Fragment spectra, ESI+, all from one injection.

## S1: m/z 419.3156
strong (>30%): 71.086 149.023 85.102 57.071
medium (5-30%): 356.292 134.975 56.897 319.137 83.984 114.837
C26H43O4+; most likely C26H42O4 as [M+H]+. No structure assigned. Likely class: Benzene and substituted derivatives. Retention time: 7.2 min.
Candidates for C26H42O4 [M+H]+, with the chance of each: Diisononyl phthalate, CC(C)CCCCCCOC(=O)c1ccccc1C(=O)OCCCCCCC(C)C 0.30 | Bis(3,5,5-trimethylhexyl) phthalate, CC(CCOC(=O)c1ccccc1C(=O)OCCC(C)CC(C)(C)C)CC(C)(C)C 0.05 | bis(2,4-dimethylheptyl) benzene-1,2-dicarboxylate, CCCC(C)CC(C)COC(=O)c1ccccc1C(=O)OCC(C)CC(C)CCC 0.03 | not listed 0.62
Assigned peaks: 57.071: C4H9+ | 71.086: C5H11+ | 85.102: C6H13+ | 149.023: C8H5O3+

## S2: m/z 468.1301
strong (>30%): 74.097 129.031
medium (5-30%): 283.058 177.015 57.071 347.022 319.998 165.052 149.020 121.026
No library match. Formula: undetermined. By mass alone: 74.097 C4H12N+, 57.071 C4H9+. Retention time: 8.0 min.

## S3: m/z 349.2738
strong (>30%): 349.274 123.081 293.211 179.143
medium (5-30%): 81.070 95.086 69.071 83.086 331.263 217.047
Tentatively 12,15-Epoxy-13,14-dimethyleicosa-10,12,14-trienoic acid, CCCCCc1oc(C=CCCCCCCCCC(=O)O)c(C)c1C or a related isomer (C22H36O3, [M+H]+). Retention time: 10.4 min.
Candidates for C22H36O3 [M+H]+, with the chance of each: 12,15-Epoxy-13,14-dimethyleicosa-10,12,14-trienoic acid, CCCCCc1oc(C=CCCCCCCCCC(=O)O)c(C)c1C 0.59 | CCCCCC=CCC=CC=C(O)C1CC1CCCCCCC(=O)O 0.03 | not listed 0.38
Assigned peaks: 69.071: C5H9+ | 81.070: C6H9+ | 83.086: C6H11+ | 95.086: C7H11+ | 123.081: C8H11O+ | 179.143: C12H19O+ | 293.211: C18H29O3+ (C4H8 lost) | 349.274: C22H37O3+ precursor

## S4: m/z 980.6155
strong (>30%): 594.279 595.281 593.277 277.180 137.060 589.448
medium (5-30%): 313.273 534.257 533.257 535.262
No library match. Formula: undetermined. By mass alone: 137.060 C8H9O2+. Retention time: 11.0 min.

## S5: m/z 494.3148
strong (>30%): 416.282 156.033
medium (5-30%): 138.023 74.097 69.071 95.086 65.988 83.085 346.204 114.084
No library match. Formula: undetermined. By mass alone: 95.086 C7H11+, 83.085 C6H11+, 74.097 C4H12N+, 69.071 C5H9+. Retention time: 10.1 min.

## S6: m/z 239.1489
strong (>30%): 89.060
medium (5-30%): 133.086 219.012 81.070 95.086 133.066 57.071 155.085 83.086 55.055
Best ion formula, uncertain: C10H23O6+. May be an in-source fragment. Retention time: 10.4 min.
Assigned peaks: 55.055: C4H7+ | 57.071: C4H9+ | 81.070: C6H9+ | 83.086: C6H11+ | 89.060: C4H9O2+ | 95.086: C7H11+ | 133.086: C6H13O3+

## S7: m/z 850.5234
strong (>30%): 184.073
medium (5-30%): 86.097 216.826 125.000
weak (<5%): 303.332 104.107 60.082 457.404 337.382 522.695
Best ion formula, uncertain: C46H77NO11P+. Retention time: 10.6 min.
Assigned peaks: 86.097: C5H12N+ | 125.000: C2H6O4P+ | 184.073: C5H15NO4P+

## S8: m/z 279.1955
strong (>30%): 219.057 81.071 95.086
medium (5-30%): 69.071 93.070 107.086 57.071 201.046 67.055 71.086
Composition C17H27O3+; not identified further. Retention time: 9.7 min.
Assigned peaks: 57.071: C4H9+ | 67.055: C5H7+ | 69.071: C5H9+ | 71.086: C5H11+ | 81.071: C6H9+ | 93.070: C7H9+ | 95.086: C7H11+ | 107.086: C8H11+

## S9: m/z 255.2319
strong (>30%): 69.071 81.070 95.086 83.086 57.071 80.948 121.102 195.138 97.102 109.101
C16H31O2+; most likely C16H30O2 as [M+H]+. No structure assigned. Retention time: 10.2 min.
Assigned peaks: 57.071: C4H9+ | 69.071: C5H9+ | 81.070: C6H9+ | 83.086: C6H11+ | 95.086: C7H11+ | 97.102: C7H13+ | 109.101: C8H13+ | 121.102: C9H13+

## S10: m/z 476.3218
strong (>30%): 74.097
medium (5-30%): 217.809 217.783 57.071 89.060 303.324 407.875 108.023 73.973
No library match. Formula candidates: C24H46NO8+, score 0.26. By mass alone: 89.060 C4H9O2+, 74.097 C4H12N+. Retention time: 10.5 min.

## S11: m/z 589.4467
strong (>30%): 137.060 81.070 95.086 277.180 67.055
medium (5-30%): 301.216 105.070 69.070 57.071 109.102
Best ion formula, uncertain: C36H61O6+. Retention time: 11.0 min.
Assigned peaks: 57.071: C4H9+ | 67.055: C5H7+ | 69.070: C5H9+ | 81.070: C6H9+ | 95.086: C7H11+ | 105.070: C8H9+ | 109.102: C8H13+ | 137.060: C8H9O2+ | 277.180: C17H25O3+ | 301.216: C20H29O2+

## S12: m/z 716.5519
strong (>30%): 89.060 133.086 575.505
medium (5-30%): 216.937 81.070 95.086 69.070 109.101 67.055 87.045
C36H78NO12+; most likely C36H74O12 as [M+NH4]+. No structure assigned. Retention time: 10.8 min.
Assigned peaks: 67.055: C5H7+ | 69.070: C5H9+ | 81.070: C6H9+ | 87.045: C4H7O2+ | 89.060: C4H9O2+ | 95.086: C7H11+ | 109.101: C8H13+ | 133.086: C6H13O3+

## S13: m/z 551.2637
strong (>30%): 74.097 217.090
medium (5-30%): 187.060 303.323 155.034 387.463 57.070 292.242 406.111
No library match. Formula: undetermined. By mass alone: 74.097 C4H12N+, 57.070 C4H9+. Retention time: 6.9 min.

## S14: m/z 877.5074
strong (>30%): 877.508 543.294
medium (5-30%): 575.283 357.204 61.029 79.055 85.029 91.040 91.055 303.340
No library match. Formula: undetermined. By mass alone: 91.055 C7H7+, 91.040 C3H7O3+, 85.029 C4H5O2+, 79.055 C6H7+. Retention time: 10.8 min.

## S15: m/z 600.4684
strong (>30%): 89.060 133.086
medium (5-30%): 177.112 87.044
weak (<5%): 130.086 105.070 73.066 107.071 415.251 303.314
Likely Polidocanol, CCCCCCCCCCCCOCCOCCOCCOCCOCCOCCOCCOCCOCCO or a close isomer (C30H62O10, [M+NH4]+). Likely class: Organooxygen compounds. Retention time: 10.3 min.
Candidates for C30H62O10 [M+NH4]+, with the chance of each: Polidocanol, CCCCCCCCCCCCOCCOCCOCCOCCOCCOCCOCCOCCOCCO 0.85 | not listed 0.15
Assigned peaks: 87.044: C4H7O2+ | 89.060: C4H9O2+ | 133.086: C6H13O3+ | 177.112: C8H17O4+

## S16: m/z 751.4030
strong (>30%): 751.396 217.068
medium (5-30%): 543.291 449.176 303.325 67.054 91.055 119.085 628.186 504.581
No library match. Formula: undetermined. By mass alone: 91.055 C7H7+, 67.054 C5H7+. Retention time: 10.5 min.

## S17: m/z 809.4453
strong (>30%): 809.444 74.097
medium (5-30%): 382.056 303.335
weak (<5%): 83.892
Best ion formula, uncertain: C44H66NaO12+. Another ion of the same compound would help confirm this. Retention time: 10.1 min.

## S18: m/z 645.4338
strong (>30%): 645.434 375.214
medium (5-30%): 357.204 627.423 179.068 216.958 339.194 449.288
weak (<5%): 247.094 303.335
C36H62NaO8+; most likely C36H62O8 as [M+Na]+. No structure assigned. Retention time: 10.6 min.

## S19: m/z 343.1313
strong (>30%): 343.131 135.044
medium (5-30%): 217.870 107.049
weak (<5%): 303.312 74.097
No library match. Formula: undetermined. By mass alone: 107.049 C7H7O+, 74.097 C4H12N+. Retention time: 9.9 min.

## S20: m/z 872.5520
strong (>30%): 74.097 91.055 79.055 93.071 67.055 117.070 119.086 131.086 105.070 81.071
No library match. Formula: undetermined. By mass alone: 131.086 C10H11+, 119.086 C9H11+, 117.070 C9H9+, 105.070 C8H9+, 93.071 C7H9+, 91.055 C7H7+, 81.071 C6H9+, 79.055 C6H7+, 74.097 C4H12N+, 67.055 C5H7+. Retention time: 10.8 min.

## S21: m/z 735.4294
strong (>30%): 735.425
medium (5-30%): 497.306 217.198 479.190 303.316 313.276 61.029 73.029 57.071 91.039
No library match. Formula: undetermined. By mass alone: 91.039 C3H7O3+, 73.029 C3H5O2+, 61.029 C2H5O2+. Retention time: 10.7 min.

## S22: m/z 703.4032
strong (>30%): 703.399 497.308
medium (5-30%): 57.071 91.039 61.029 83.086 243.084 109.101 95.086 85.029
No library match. Formula: undetermined. By mass alone: 109.101 C8H13+, 95.086 C7H11+, 91.039 C3H7O3+, 83.086 C6H11+. Retention time: 10.8 min.

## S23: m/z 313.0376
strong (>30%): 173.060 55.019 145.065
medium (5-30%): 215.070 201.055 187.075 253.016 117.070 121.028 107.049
Best ion formula, uncertain: C13H13O7S+. Retention time: 8.1 min.
Assigned peaks: 55.019: C3H3O+ | 107.049: C7H7O+ | 117.070: C9H9+ | 121.028: C7H5O2+ | 145.065: C10H9O+ | 173.060: C11H9O2+ | 187.075: C12H11O2+ | 201.055: C12H9O3+ | 215.070: C13H11O3+ (H2O4S lost) | 253.016: C11H9O5S+ (C2H4O2 lost)

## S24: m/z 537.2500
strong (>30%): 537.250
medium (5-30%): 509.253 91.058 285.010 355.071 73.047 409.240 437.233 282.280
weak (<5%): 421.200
Likely siloxane background ion. Retention time: 10.9 min.

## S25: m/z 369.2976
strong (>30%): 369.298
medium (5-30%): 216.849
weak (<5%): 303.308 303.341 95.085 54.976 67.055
Best ion formula, uncertain: C20H42NaO4+. Another ion of the same compound would help confirm this. Retention time: 10.9 min.

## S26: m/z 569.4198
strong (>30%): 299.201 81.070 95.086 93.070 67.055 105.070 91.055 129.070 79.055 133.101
Best ion formula, uncertain: C36H57O5+. Retention time: 10.8 min.
Assigned peaks: 67.055: C5H7+ | 79.055: C6H7+ | 81.070: C6H9+ | 91.055: C7H7+ | 93.070: C7H9+ | 95.086: C7H11+ | 105.070: C8H9+ | 129.070: C10H9+ | 133.101: C10H13+ | 299.201: C20H27O2+

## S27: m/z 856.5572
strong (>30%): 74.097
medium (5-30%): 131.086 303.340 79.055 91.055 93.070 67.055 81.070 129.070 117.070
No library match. Formula: undetermined. By mass alone: 131.086 C10H11+, 129.070 C10H9+, 117.070 C9H9+, 93.070 C7H9+, 91.055 C7H7+, 81.070 C6H9+, 79.055 C6H7+, 74.097 C4H12N+, 67.055 C5H7+. Retention time: 11.0 min.

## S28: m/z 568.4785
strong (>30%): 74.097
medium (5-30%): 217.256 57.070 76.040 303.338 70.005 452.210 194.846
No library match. Formula: undetermined. By mass alone: 76.040 C2H6NO2+, 74.097 C4H12N+, 57.070 C4H9+. Retention time: 10.5 min.

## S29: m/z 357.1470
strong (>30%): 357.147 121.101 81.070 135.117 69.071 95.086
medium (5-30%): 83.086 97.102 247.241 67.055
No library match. Formula: undetermined. By mass alone: 135.117 C10H15+, 121.101 C9H13+, 97.102 C7H13+, 95.086 C7H11+, 83.086 C6H11+, 81.070 C6H9+. Retention time: 10.3 min.

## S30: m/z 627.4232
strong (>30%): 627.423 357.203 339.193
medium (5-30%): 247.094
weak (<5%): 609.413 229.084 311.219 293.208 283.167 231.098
Best ion formula, uncertain: C36H60NaO7+. Retention time: 10.8 min.

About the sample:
Source given for the study: environmental samples
Instrument: Q Exactive HF
Preparation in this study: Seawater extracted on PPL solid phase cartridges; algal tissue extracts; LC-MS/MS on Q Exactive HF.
Sample metadata: material: algal tissue extract; setting: kelp forest site 2
Dataset: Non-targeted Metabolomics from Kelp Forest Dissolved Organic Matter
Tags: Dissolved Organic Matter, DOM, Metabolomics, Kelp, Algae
